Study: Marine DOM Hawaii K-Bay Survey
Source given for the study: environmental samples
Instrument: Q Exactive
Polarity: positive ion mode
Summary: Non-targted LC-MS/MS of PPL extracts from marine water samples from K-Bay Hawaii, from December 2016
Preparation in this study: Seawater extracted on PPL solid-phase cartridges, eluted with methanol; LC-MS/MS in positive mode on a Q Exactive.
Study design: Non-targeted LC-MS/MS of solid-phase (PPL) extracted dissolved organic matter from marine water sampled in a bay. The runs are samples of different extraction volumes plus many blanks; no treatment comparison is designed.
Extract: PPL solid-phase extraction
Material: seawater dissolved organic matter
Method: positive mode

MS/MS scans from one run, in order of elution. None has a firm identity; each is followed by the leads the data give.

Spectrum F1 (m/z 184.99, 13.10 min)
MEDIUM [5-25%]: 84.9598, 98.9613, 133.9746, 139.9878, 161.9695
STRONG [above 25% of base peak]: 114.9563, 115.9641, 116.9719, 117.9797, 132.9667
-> Likely inorganic or metal-containing ion. Confidence 0.80.

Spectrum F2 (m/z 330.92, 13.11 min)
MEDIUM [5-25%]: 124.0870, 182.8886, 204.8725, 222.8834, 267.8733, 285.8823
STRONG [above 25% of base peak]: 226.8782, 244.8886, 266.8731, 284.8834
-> Likely inorganic or metal-containing ion. Confidence 0.80.

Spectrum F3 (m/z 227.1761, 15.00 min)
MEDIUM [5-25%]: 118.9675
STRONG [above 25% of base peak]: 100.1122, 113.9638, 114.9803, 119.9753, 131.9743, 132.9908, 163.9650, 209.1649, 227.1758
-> By mass alone: 100.1122 C6H14N+.
